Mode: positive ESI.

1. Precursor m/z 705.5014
peak_mz 327.078, relInt 100, ion C18H16O4P+
peak_mz 453.219, relInt 48, ion C27H34O4P+
peak_mz 71.085, relInt 13, ion C5H11+
peak_mz 579.359, relInt 9, ion C36H52O4P+ (loss of C9H18)
peak_mz 85.101, relInt 9, ion C6H13+
peak_mz 57.069, relInt 4
peak_mz 321.958, relInt 1
peak_mz 674.774, relInt 1
peak_mz 628.503, relInt 1
peak_mz 105.911, relInt 1
ID: Best ion formula, uncertain: C45H70O4P+. Likely class: Organic phosphoric acids and derivatives. Eluted at 23.3 min.
Possible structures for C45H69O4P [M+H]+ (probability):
- tris(2-nonylphenyl) phosphate, CCCCCCCCCc1ccccc1OP(=O)(Oc1ccccc1CCCCCCCCC)Oc1ccccc1CCCCCCCCC, p=9%
- tris[2-(7-methyloctyl)phenyl] phosphate, CC(C)CCCCCCc1ccccc1OP(=O)(Oc1ccccc1CCCCCCC(C)C)Oc1ccccc1CCCCCCC(C)C, p=7%
- tris(4-nonylphenyl) phosphate, CCCCCCCCCc1ccc(OP(=O)(Oc2ccc(CCCCCCCCC)cc2)Oc2ccc(CCCCCCCCC)cc2)cc1, p=7%
- CCCCCCC(C)(C)c1ccc(OP(=O)(Oc2ccc(C(C)(C)CCCCCC)cc2)Oc2ccc(C(C)(C)CCCCCC)cc2)cc1 (in silico), p=4%
- not listed, p=73%

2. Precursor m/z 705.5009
peak_mz 327.078, relInt 100, ion C18H16O4P+
peak_mz 453.219, relInt 42, ion C27H34O4P+
peak_mz 71.085, relInt 14, ion C5H11+
peak_mz 85.101, relInt 10, ion C6H13+
peak_mz 579.381, relInt 8
peak_mz 57.070, relInt 4
peak_mz 453.169, relInt 3
peak_mz 636.104, relInt 1
peak_mz 563.241, relInt 1
peak_mz 241.985, relInt 1
ID: Best ion formula, uncertain: C45H70O4P+. Likely class: Organic phosphoric acids and derivatives. Eluted at 23.3 min.
Possible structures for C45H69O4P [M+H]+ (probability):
- tris(2-nonylphenyl) phosphate, CCCCCCCCCc1ccccc1OP(=O)(Oc1ccccc1CCCCCCCCC)Oc1ccccc1CCCCCCCCC, p=9%
- tris[2-(7-methyloctyl)phenyl] phosphate, CC(C)CCCCCCc1ccccc1OP(=O)(Oc1ccccc1CCCCCCC(C)C)Oc1ccccc1CCCCCCC(C)C, p=7%
- tris(4-nonylphenyl) phosphate, CCCCCCCCCc1ccc(OP(=O)(Oc2ccc(CCCCCCCCC)cc2)Oc2ccc(CCCCCCCCC)cc2)cc1, p=7%
- CCCCCCC(C)(C)c1ccc(OP(=O)(Oc2ccc(C(C)(C)CCCCCC)cc2)Oc2ccc(C(C)(C)CCCCCC)cc2)cc1 (in silico), p=4%
- not listed, p=73%

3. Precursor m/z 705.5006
peak_mz 327.078, relInt 100, ion C18H16O4P+
peak_mz 453.219, relInt 41, ion C27H34O4P+
peak_mz 71.085, relInt 12, ion C5H11+
peak_mz 85.101, relInt 10, ion C6H13+
peak_mz 579.379, relInt 10
peak_mz 57.069, relInt 3
peak_mz 453.165, relInt 2
peak_mz 188.066, relInt 1
ID: Best ion formula, uncertain: C45H70O4P+. Likely class: Organic phosphoric acids and derivatives. Eluted at 23.4 min.
Possible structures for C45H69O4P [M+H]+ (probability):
- tris(2-nonylphenyl) phosphate, CCCCCCCCCc1ccccc1OP(=O)(Oc1ccccc1CCCCCCCCC)Oc1ccccc1CCCCCCCCC, p=9%
- tris[2-(7-methyloctyl)phenyl] phosphate, CC(C)CCCCCCc1ccccc1OP(=O)(Oc1ccccc1CCCCCCC(C)C)Oc1ccccc1CCCCCCC(C)C, p=7%
- tris(4-nonylphenyl) phosphate, CCCCCCCCCc1ccc(OP(=O)(Oc2ccc(CCCCCCCCC)cc2)Oc2ccc(CCCCCCCCC)cc2)cc1, p=7%
- CCCCCCC(C)(C)c1ccc(OP(=O)(Oc2ccc(C(C)(C)CCCCCC)cc2)Oc2ccc(C(C)(C)CCCCCC)cc2)cc1 (in silico), p=4%
- not listed, p=73%

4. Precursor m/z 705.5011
peak_mz 327.078, relInt 100, ion C18H16O4P+
peak_mz 453.219, relInt 44, ion C27H34O4P+
peak_mz 71.085, relInt 15, ion C5H11+
peak_mz 85.101, relInt 11, ion C6H13+
peak_mz 579.380, relInt 9
peak_mz 57.069, relInt 3
peak_mz 453.166, relInt 2
peak_mz 251.047, relInt 1
peak_mz 147.172, relInt 1
peak_mz 184.074, relInt 1
ID: Best ion formula, uncertain: C45H70O4P+. Likely class: Organic phosphoric acids and derivatives. Eluted at 23.5 min.
Possible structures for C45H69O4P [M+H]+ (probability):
- tris(2-nonylphenyl) phosphate, CCCCCCCCCc1ccccc1OP(=O)(Oc1ccccc1CCCCCCCCC)Oc1ccccc1CCCCCCCCC, p=9%
- tris[2-(7-methyloctyl)phenyl] phosphate, CC(C)CCCCCCc1ccccc1OP(=O)(Oc1ccccc1CCCCCCC(C)C)Oc1ccccc1CCCCCCC(C)C, p=7%
- tris(4-nonylphenyl) phosphate, CCCCCCCCCc1ccc(OP(=O)(Oc2ccc(CCCCCCCCC)cc2)Oc2ccc(CCCCCCCCC)cc2)cc1, p=7%
- CCCCCCC(C)(C)c1ccc(OP(=O)(Oc2ccc(C(C)(C)CCCCCC)cc2)Oc2ccc(C(C)(C)CCCCCC)cc2)cc1 (in silico), p=4%
- not listed, p=73%

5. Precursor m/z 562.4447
peak_mz 320.220, relInt 100, ion C17H31NNaO3+
peak_mz 104.107, relInt 27, ion C5H14NO+
peak_mz 338.231, relInt 11, ion C17H33NNaO4+
peak_mz 108.987, relInt 7
peak_mz 335.884, relInt 7
peak_mz 153.105, relInt 7
peak_mz 558.779, relInt 7
peak_mz 300.263, relInt 6
peak_mz 496.073, relInt 6
peak_mz 103.959, relInt 6
ID: C32H61NNaO5+; most likely C32H61NO5 as [M+Na]+. No structure assigned. Likely class: Carboxylic acids and derivatives. This scan alone may not settle the call. Eluted at 23.5 min.
Possible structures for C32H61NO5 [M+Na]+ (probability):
- CC(C)CCCCCCCCCCCC(=O)OC(CCCCCCCCCC(C)C)CC(=O)NCC(=O)O, p=30%
- 2-(8-pentadecanoyloxypentadecanoylamino)acetic acid, CCCCCCCCCCCCCCC(=O)OC(CCCCCCC)CCCCCCC(=O)NCC(=O)O, p=7%
- CCCCCCCCCCCCC(CC(=O)NCC(=O)O)OC(=O)CCCCCCCCCCCC(C)C (in silico), p=4%
- CC(C)CCCCCCCCCCC(=O)OC(CCCCCCCCCCC(C)C)CC(=O)NCC(=O)O, p=3%
- not listed, p=56%

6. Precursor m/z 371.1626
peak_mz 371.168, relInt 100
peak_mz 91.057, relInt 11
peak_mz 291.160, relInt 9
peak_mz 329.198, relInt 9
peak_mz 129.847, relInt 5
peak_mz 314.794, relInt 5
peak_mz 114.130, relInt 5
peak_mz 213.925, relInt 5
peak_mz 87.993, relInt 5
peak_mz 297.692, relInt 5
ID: Reads as siloxane background ion. This scan alone may not settle the call. Eluted at 23.6 min.

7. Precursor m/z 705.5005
peak_mz 327.078, relInt 100, ion C18H16O4P+
peak_mz 453.218, relInt 43, ion C27H34O4P+
peak_mz 71.085, relInt 13, ion C5H11+
peak_mz 85.101, relInt 11, ion C6H13+
peak_mz 579.359, relInt 10, ion C36H52O4P+ (loss of C9H18)
peak_mz 57.070, relInt 4
peak_mz 251.046, relInt 3
peak_mz 682.093, relInt 1
peak_mz 323.955, relInt 1
peak_mz 408.227, relInt 1
ID: Best ion formula, uncertain: C45H70O4P+. Likely class: Organic phosphoric acids and derivatives. Eluted at 23.7 min.
Possible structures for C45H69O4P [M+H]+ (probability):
- tris(2-nonylphenyl) phosphate, CCCCCCCCCc1ccccc1OP(=O)(Oc1ccccc1CCCCCCCCC)Oc1ccccc1CCCCCCCCC, p=9%
- tris[2-(7-methyloctyl)phenyl] phosphate, CC(C)CCCCCCc1ccccc1OP(=O)(Oc1ccccc1CCCCCCC(C)C)Oc1ccccc1CCCCCCC(C)C, p=7%
- tris(4-nonylphenyl) phosphate, CCCCCCCCCc1ccc(OP(=O)(Oc2ccc(CCCCCCCCC)cc2)Oc2ccc(CCCCCCCCC)cc2)cc1, p=7%
- CCCCCCC(C)(C)c1ccc(OP(=O)(Oc2ccc(C(C)(C)CCCCCC)cc2)Oc2ccc(C(C)(C)CCCCCC)cc2)cc1 (in silico), p=4%
- not listed, p=73%

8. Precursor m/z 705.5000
peak_mz 327.078, relInt 100, ion C18H16O4P+
peak_mz 453.219, relInt 39, ion C27H34O4P+
peak_mz 71.085, relInt 14, ion C5H11+
peak_mz 85.101, relInt 12, ion C6H13+
peak_mz 579.376, relInt 8
peak_mz 57.070, relInt 4
peak_mz 251.046, relInt 3
peak_mz 453.167, relInt 2
ID: Best ion formula, uncertain: C45H70O4P+. Likely class: Organic phosphoric acids and derivatives. Eluted at 23.7 min.
Possible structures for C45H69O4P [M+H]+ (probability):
- tris(2-nonylphenyl) phosphate, CCCCCCCCCc1ccccc1OP(=O)(Oc1ccccc1CCCCCCCCC)Oc1ccccc1CCCCCCCCC, p=9%
- tris[2-(7-methyloctyl)phenyl] phosphate, CC(C)CCCCCCc1ccccc1OP(=O)(Oc1ccccc1CCCCCCC(C)C)Oc1ccccc1CCCCCCC(C)C, p=7%
- tris(4-nonylphenyl) phosphate, CCCCCCCCCc1ccc(OP(=O)(Oc2ccc(CCCCCCCCC)cc2)Oc2ccc(CCCCCCCCC)cc2)cc1, p=7%
- CCCCCCC(C)(C)c1ccc(OP(=O)(Oc2ccc(C(C)(C)CCCCCC)cc2)Oc2ccc(C(C)(C)CCCCCC)cc2)cc1 (in silico), p=4%
- not listed, p=73%

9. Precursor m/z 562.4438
peak_mz 562.444, relInt 100, ion C32H61NNaO5+ precursor
peak_mz 334.235, relInt 57, ion C18H33NNaO3+
peak_mz 104.106, relInt 18, ion C5H14NO+
peak_mz 348.253, relInt 11
peak_mz 200.913, relInt 4
peak_mz 443.798, relInt 4
peak_mz 321.107, relInt 4
peak_mz 109.011, relInt 4
peak_mz 127.120, relInt 4
peak_mz 241.837, relInt 4
ID: C32H61NNaO5+; most likely C32H61NO5 as [M+Na]+. No structure assigned. Likely class: Carboxylic acids and derivatives. This scan alone may not settle the call. Eluted at 23.7 min.
Possible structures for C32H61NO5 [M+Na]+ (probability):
- 2-(8-tetradecanoyloxyhexadecanoylamino)acetic acid, CCCCCCCCCCCCCC(=O)OC(CCCCCCCC)CCCCCCC(=O)NCC(=O)O, p=13%
- CC(C)CCCCCCCCCCC(=O)OC(CCCCCCCCCCC(C)C)CC(=O)NCC(=O)O, p=6%
- CCCCCCCCCCCCCC(=O)OC(CCCCCCCCCCCCC)CC(=O)NCC(=O)O (in silico), p=5%
- not listed, p=76%

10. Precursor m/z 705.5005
peak_mz 327.078, relInt 100, ion C18H16O4P+
peak_mz 453.219, relInt 39, ion C27H34O4P+
peak_mz 71.085, relInt 15, ion C5H11+
peak_mz 85.101, relInt 11, ion C6H13+
peak_mz 579.381, relInt 8
peak_mz 57.070, relInt 4, ion C4H9+
peak_mz 327.027, relInt 3
peak_mz 453.167, relInt 2
peak_mz 251.047, relInt 2
peak_mz 274.848, relInt 1
ID: Best ion formula, uncertain: C45H70O4P+. Likely class: Organic phosphoric acids and derivatives. Eluted at 23.8 min.
Possible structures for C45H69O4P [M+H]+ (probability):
- tris(2-nonylphenyl) phosphate, CCCCCCCCCc1ccccc1OP(=O)(Oc1ccccc1CCCCCCCCC)Oc1ccccc1CCCCCCCCC, p=9%
- tris[2-(7-methyloctyl)phenyl] phosphate, CC(C)CCCCCCc1ccccc1OP(=O)(Oc1ccccc1CCCCCCC(C)C)Oc1ccccc1CCCCCCC(C)C, p=7%
- tris(4-nonylphenyl) phosphate, CCCCCCCCCc1ccc(OP(=O)(Oc2ccc(CCCCCCCCC)cc2)Oc2ccc(CCCCCCCCC)cc2)cc1, p=7%
- CCCCCCC(C)(C)c1ccc(OP(=O)(Oc2ccc(C(C)(C)CCCCCC)cc2)Oc2ccc(C(C)(C)CCCCCC)cc2)cc1 (in silico), p=4%
- not listed, p=73%

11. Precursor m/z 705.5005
peak_mz 327.078, relInt 100, ion C18H16O4P+
peak_mz 453.219, relInt 41, ion C27H34O4P+
peak_mz 71.085, relInt 16, ion C5H11+
peak_mz 85.101, relInt 12, ion C6H13+
peak_mz 579.376, relInt 7
peak_mz 57.070, relInt 4
peak_mz 251.046, relInt 3
peak_mz 545.738, relInt 2
peak_mz 459.307, relInt 1
peak_mz 587.356, relInt 1
ID: Best ion formula, uncertain: C45H70O4P+. Likely class: Organic phosphoric acids and derivatives. Eluted at 23.8 min.
Possible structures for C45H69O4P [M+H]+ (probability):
- tris(2-nonylphenyl) phosphate, CCCCCCCCCc1ccccc1OP(=O)(Oc1ccccc1CCCCCCCCC)Oc1ccccc1CCCCCCCCC, p=9%
- tris[2-(7-methyloctyl)phenyl] phosphate, CC(C)CCCCCCc1ccccc1OP(=O)(Oc1ccccc1CCCCCCC(C)C)Oc1ccccc1CCCCCCC(C)C, p=7%
- tris(4-nonylphenyl) phosphate, CCCCCCCCCc1ccc(OP(=O)(Oc2ccc(CCCCCCCCC)cc2)Oc2ccc(CCCCCCCCC)cc2)cc1, p=7%
- CCCCCCC(C)(C)c1ccc(OP(=O)(Oc2ccc(C(C)(C)CCCCCC)cc2)Oc2ccc(C(C)(C)CCCCCC)cc2)cc1 (in silico), p=4%
- not listed, p=73%

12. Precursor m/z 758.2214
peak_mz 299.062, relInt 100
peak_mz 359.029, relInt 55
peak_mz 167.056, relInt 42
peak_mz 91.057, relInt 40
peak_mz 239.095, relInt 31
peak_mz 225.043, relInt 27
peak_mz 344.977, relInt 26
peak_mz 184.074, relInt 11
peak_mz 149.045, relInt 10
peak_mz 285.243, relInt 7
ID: Reads as siloxane background ion. Eluted at 24.0 min.

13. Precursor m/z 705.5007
peak_mz 327.078, relInt 100, ion C18H16O4P+
peak_mz 453.219, relInt 34, ion C27H34O4P+
peak_mz 71.085, relInt 15, ion C5H11+
peak_mz 85.101, relInt 9, ion C6H13+
peak_mz 579.381, relInt 8
peak_mz 57.069, relInt 3
peak_mz 251.048, relInt 3
peak_mz 327.044, relInt 3
peak_mz 453.165, relInt 2
peak_mz 611.056, relInt 1
ID: Best ion formula, uncertain: C45H70O4P+. Likely class: Organic phosphoric acids and derivatives. Eluted at 24.0 min.
Possible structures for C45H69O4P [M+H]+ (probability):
- tris(2-nonylphenyl) phosphate, CCCCCCCCCc1ccccc1OP(=O)(Oc1ccccc1CCCCCCCCC)Oc1ccccc1CCCCCCCCC, p=9%
- tris[2-(7-methyloctyl)phenyl] phosphate, CC(C)CCCCCCc1ccccc1OP(=O)(Oc1ccccc1CCCCCCC(C)C)Oc1ccccc1CCCCCCC(C)C, p=7%
- tris(4-nonylphenyl) phosphate, CCCCCCCCCc1ccc(OP(=O)(Oc2ccc(CCCCCCCCC)cc2)Oc2ccc(CCCCCCCCC)cc2)cc1, p=7%
- CCCCCCC(C)(C)c1ccc(OP(=O)(Oc2ccc(C(C)(C)CCCCCC)cc2)Oc2ccc(C(C)(C)CCCCCC)cc2)cc1 (in silico), p=4%
- not listed, p=73%

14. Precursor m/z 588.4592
peak_mz 348.251, relInt 100, ion C19H35NNaO3+
peak_mz 334.245, relInt 6
peak_mz 362.272, relInt 6
peak_mz 436.457, relInt 4
peak_mz 294.220, relInt 3
peak_mz 339.223, relInt 3
peak_mz 282.251, relInt 3
peak_mz 303.332, relInt 3
peak_mz 282.138, relInt 3
peak_mz 370.827, relInt 3
ID: C34H63NNaO5+; most likely C34H63NO5 as [M+Na]+. No structure assigned. Likely class: Carboxylic acids and derivatives. This scan alone may not settle the call. Eluted at 24.1 min.
Possible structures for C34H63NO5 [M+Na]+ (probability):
- CC(C)CCCCCCCC=CCCC(=O)OC(CCCCCCCCCCCC(C)C)CC(=O)NCC(=O)O, p=28%
- CCCCCC=CCCCCCCCC(=O)OC(CCCCCCCC)CCCCCCCC(=O)NCC(=O)O, p=13%
- 2-[9-[(Z)-tetradec-9-enoyl]oxyoctadecanoylamino]acetic acid, CCCCC=CCCCCCCCC(=O)OC(CCCCCCCCC)CCCCCCCC(=O)NCC(=O)O, p=3%
- not listed, p=56%

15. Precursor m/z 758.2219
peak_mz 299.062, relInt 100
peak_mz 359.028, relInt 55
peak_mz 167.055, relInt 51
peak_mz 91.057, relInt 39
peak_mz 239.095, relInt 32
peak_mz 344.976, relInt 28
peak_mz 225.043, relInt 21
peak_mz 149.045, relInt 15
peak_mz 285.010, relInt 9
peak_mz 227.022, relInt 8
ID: Reads as siloxane background ion. Eluted at 24.1 min.

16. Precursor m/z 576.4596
peak_mz 334.235, relInt 100, ion C18H33NNaO3+
peak_mz 352.244, relInt 18
peak_mz 361.121, relInt 6
peak_mz 211.131, relInt 5, ion C10H20NaO3+
peak_mz 228.830, relInt 5
peak_mz 504.049, relInt 5
peak_mz 416.923, relInt 5
peak_mz 64.935, relInt 5
peak_mz 75.968, relInt 5
peak_mz 59.922, relInt 5
ID: Likely NAGly 15:0/16:0, CCCCCCCCCCCCCCC(=O)OC(CCCCCCCC)CCCCCCC(=O)NCC(=O)O or a close isomer (C33H63NO5, [M+Na]+). Likely class: Carboxylic acids and derivatives. This scan alone may not settle the call. Eluted at 24.1 min.
Possible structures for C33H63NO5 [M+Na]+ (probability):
- Topostin B-553, CCCCCCCCCCCCCC(CC(=O)NCC(=O)O)OC(=O)CCCCCCCCCCCC(C)C, p=26%
- NAGly 15:0/16:0, CCCCCCCCCCCCCCC(=O)OC(CCCCCCCC)CCCCCCC(=O)NCC(=O)O, p=24%
- CC(C)CCCCCCCCCCCC(=O)OC(CCCCCCCCCCC(C)C)CC(=O)NCC(=O)O, p=7%
- CC(C)CCCCCCCCCCCC(CC(=O)NCC(=O)O)OC(=O)CCCCCCCCCCC(C)C, p=5%
- not listed, p=38%

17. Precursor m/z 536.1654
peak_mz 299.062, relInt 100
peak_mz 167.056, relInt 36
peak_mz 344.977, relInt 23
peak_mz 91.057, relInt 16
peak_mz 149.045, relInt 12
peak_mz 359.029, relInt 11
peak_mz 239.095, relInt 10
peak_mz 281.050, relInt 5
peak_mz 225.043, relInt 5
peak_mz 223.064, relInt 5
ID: Reads as siloxane background ion. Eluted at 24.1 min.

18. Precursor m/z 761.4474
peak_mz 325.235, relInt 100, ion C17H34NaO4+
peak_mz 535.433, relInt 73, ion C31H60NaO5+
peak_mz 285.242, relInt 47, ion C17H33O3+
peak_mz 167.055, relInt 18, ion C5H11O6+
peak_mz 249.004, relInt 15
peak_mz 91.057, relInt 15, ion C4H11S+
peak_mz 230.993, relInt 14
peak_mz 307.226, relInt 13, ion C19H31O3+
peak_mz 300.063, relInt 13
peak_mz 299.063, relInt 12
ID: C37H70NaO12S+; most likely C37H70O12S as [M+Na]+. No structure assigned. Likely class: Glycerolipids. Eluted at 24.2 min.

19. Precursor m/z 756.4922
peak_mz 285.242, relInt 100, ion C17H33O3+
peak_mz 211.206, relInt 15, ion C14H27O+
peak_mz 95.085, relInt 11, ion C7H11+
peak_mz 495.454, relInt 9
peak_mz 109.101, relInt 8, ion C8H13+
peak_mz 85.101, relInt 7, ion C6H13+
peak_mz 71.085, relInt 7, ion C5H11+
peak_mz 81.070, relInt 6, ion C6H9+
peak_mz 229.217, relInt 6, ion C14H29O2+
peak_mz 123.116, relInt 5, ion C9H15+
ID: Likely the lipid SQDG 28:0 (C37H70O12S, [M+NH4]+). Eluted at 24.2 min.

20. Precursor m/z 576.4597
peak_mz 334.235, relInt 100, ion C18H33NNaO3+
peak_mz 348.255, relInt 5
peak_mz 362.272, relInt 4
peak_mz 335.242, relInt 4
peak_mz 539.505, relInt 2
peak_mz 197.217, relInt 2
peak_mz 120.995, relInt 2
peak_mz 62.943, relInt 2
peak_mz 152.018, relInt 2
peak_mz 86.027, relInt 2
ID: C33H63NNaO5+; most likely C33H63NO5 as [M+Na]+. No structure assigned. Likely class: Carboxylic acids and derivatives. This scan alone may not settle the call. Eluted at 24.2 min.
Possible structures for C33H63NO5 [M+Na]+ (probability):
- CC(C)CCCCCCCCCCCC(CC(=O)NCC(=O)O)OC(=O)CCCCCCCCCCC(C)C, p=17%
- 2-(9-tetradecanoyloxyheptadecanoylamino)acetic acid, CCCCCCCCCCCCCC(=O)OC(CCCCCCCC)CCCCCCCC(=O)NCC(=O)O, p=8%
- CCCCCCCCCCCCCC(=O)OC(CCCCCCCCCCCC(C)C)CC(=O)NCC(=O)O, p=3%
- not listed, p=72%

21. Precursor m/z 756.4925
peak_mz 285.242, relInt 100, ion C17H33O3+
peak_mz 211.205, relInt 16, ion C14H27O+
peak_mz 95.085, relInt 11, ion C7H11+
peak_mz 495.455, relInt 10, ion C35H59O+
peak_mz 71.085, relInt 9, ion C5H11+
peak_mz 229.215, relInt 8, ion C14H29O2+
peak_mz 109.101, relInt 7, ion C8H13+
peak_mz 85.101, relInt 7, ion C6H13+
peak_mz 123.117, relInt 6, ion C9H15+
peak_mz 191.001, relInt 6, ion C6H7O5S+
ID: Likely the lipid SQDG 28:0 (C37H70O12S, [M+NH4]+). Eluted at 24.2 min.

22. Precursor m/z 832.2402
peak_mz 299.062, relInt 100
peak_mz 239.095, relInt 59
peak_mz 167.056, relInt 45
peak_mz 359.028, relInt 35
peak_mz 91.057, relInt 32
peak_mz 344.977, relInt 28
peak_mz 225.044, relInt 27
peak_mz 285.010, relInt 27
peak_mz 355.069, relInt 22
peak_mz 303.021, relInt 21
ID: Reads as siloxane background ion. Eluted at 24.3 min.

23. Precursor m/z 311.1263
peak_mz 142.938, relInt 100, ion C2H4ClOS2+ (loss of C12H24)
peak_mz 311.126, relInt 25, ion C14H28ClOS2+ precursor
peak_mz 160.949, relInt 6
peak_mz 209.119, relInt 4
peak_mz 232.143, relInt 2
peak_mz 86.014, relInt 2
peak_mz 254.713, relInt 2
peak_mz 287.349, relInt 2
peak_mz 99.992, relInt 2
peak_mz 107.925, relInt 2
ID: Best ion formula, uncertain: C14H28ClOS2+. This scan alone may not settle the call. Eluted at 24.3 min.

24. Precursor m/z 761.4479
peak_mz 325.235, relInt 100, ion C17H34NaO4+
peak_mz 535.433, relInt 66, ion C31H60NaO5+
peak_mz 285.243, relInt 45
peak_mz 249.004, relInt 16, ion C6H10NaO7S+
peak_mz 230.994, relInt 13
peak_mz 184.073, relInt 13, ion C9H12O4+•
peak_mz 307.224, relInt 10, ion C17H32NaO3+
peak_mz 149.021, relInt 9, ion C6H6NaO3+
peak_mz 453.290, relInt 8
peak_mz 341.052, relInt 7, ion C9H18NaO10S+
ID: Tentatively the lipid SQDG 28:0 (C37H70O12S, [M+Na]+). Eluted at 24.3 min.

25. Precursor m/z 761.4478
peak_mz 325.235, relInt 100, ion C17H34NaO4+
peak_mz 535.433, relInt 67, ion C31H60NaO5+
peak_mz 285.242, relInt 43, ion C17H33O3+
peak_mz 249.004, relInt 17, ion C6H10NaO7S+
peak_mz 230.994, relInt 11, ion C6H8NaO6S+
peak_mz 307.227, relInt 11, ion C19H31O3+
peak_mz 149.022, relInt 9, ion C6H6NaO3+
peak_mz 184.073, relInt 6
peak_mz 757.341, relInt 5
peak_mz 190.098, relInt 4
ID: Tentatively the lipid SQDG 28:0 (C37H70O12S, [M+Na]+). Eluted at 24.4 min.

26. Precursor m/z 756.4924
peak_mz 285.242, relInt 100, ion C17H33O3+
peak_mz 211.206, relInt 13, ion C14H27O+
peak_mz 95.085, relInt 12, ion C7H11+
peak_mz 495.441, relInt 10, ion C31H59O4+
peak_mz 71.085, relInt 8, ion C5H11+
peak_mz 109.101, relInt 8, ion C8H13+
peak_mz 85.101, relInt 7, ion C6H13+
peak_mz 123.117, relInt 6, ion C9H15+
peak_mz 229.216, relInt 6, ion C14H29O2+
peak_mz 191.000, relInt 5, ion C6H7O5S+
ID: Likely the lipid SQDG 28:0 (C37H70O12S, [M+NH4]+). Eluted at 24.4 min.

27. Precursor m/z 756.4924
peak_mz 285.242, relInt 100, ion C17H33O3+
peak_mz 211.205, relInt 16, ion C14H27O+
peak_mz 95.085, relInt 13, ion C7H11+
peak_mz 71.085, relInt 9, ion C5H11+
peak_mz 495.442, relInt 9, ion C31H59O4+
peak_mz 109.101, relInt 9, ion C8H13+
peak_mz 229.215, relInt 7
peak_mz 85.101, relInt 7, ion C6H13+
peak_mz 81.070, relInt 6, ion C6H9+
peak_mz 123.116, relInt 5, ion C9H15+
ID: Likely the lipid SQDG 28:0 (C37H70O12S, [M+NH4]+). Eluted at 24.4 min.

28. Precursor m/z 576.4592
peak_mz 348.251, relInt 100, ion C19H35NNaO3+
peak_mz 438.219, relInt 3
peak_mz 182.072, relInt 3
peak_mz 138.998, relInt 3
peak_mz 65.982, relInt 3
peak_mz 69.019, relInt 3
peak_mz 120.092, relInt 3
peak_mz 103.084, relInt 3
peak_mz 130.087, relInt 3
peak_mz 248.976, relInt 3
ID: Likely NAGly 15:0/16:0, CCCCCCCCCCCCCCC(=O)OC(CCCCCCCC)CCCCCCC(=O)NCC(=O)O or a close isomer (C33H63NO5, [M+Na]+). Likely class: Carboxylic acids and derivatives. This scan alone may not settle the call. Eluted at 24.5 min.
Possible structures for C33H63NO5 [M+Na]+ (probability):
- Topostin B-553, CCCCCCCCCCCCCC(CC(=O)NCC(=O)O)OC(=O)CCCCCCCCCCCC(C)C, p=26%
- NAGly 15:0/16:0, CCCCCCCCCCCCCCC(=O)OC(CCCCCCCC)CCCCCCC(=O)NCC(=O)O, p=24%
- CC(C)CCCCCCCCCCCC(=O)OC(CCCCCCCCCCC(C)C)CC(=O)NCC(=O)O, p=7%
- CC(C)CCCCCCCCCCCC(CC(=O)NCC(=O)O)OC(=O)CCCCCCCCCCC(C)C, p=5%
- not listed, p=38%

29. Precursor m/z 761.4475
peak_mz 325.234, relInt 100, ion C17H34NaO4+
peak_mz 535.433, relInt 69, ion C31H60NaO5+
peak_mz 285.242, relInt 44, ion C17H33O3+
peak_mz 249.004, relInt 20
peak_mz 307.226, relInt 13
peak_mz 230.993, relInt 10, ion C6H8NaO6S+
peak_mz 149.021, relInt 9, ion C6H6NaO3+
peak_mz 453.289, relInt 7, ion C22H45O7S+
peak_mz 534.921, relInt 5
peak_mz 341.255, relInt 4
ID: Tentatively the lipid SQDG 28:0 (C37H70O12S, [M+Na]+). Eluted at 24.5 min.

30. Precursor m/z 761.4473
peak_mz 325.235, relInt 100, ion C17H34NaO4+
peak_mz 535.432, relInt 75, ion C31H60NaO5+
peak_mz 285.242, relInt 42, ion C17H33O3+
peak_mz 249.004, relInt 15
peak_mz 230.993, relInt 13
peak_mz 149.021, relInt 11, ion C6H6NaO3+
peak_mz 184.073, relInt 10, ion C9H12O4+•
peak_mz 307.227, relInt 10, ion C19H31O3+
peak_mz 341.055, relInt 8
peak_mz 299.062, relInt 8
ID: Tentatively the lipid SQDG 28:0 (C37H70O12S, [M+Na]+). Eluted at 24.5 min.

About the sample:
Source given for the study: environmental samples
Mass spectrometer: Q Exactive
Preparation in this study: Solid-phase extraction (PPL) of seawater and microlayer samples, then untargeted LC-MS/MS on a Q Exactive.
Extract: solid-phase extraction (PPL)
Setting: seaspray mesocosm
Material: total organic matter
Project: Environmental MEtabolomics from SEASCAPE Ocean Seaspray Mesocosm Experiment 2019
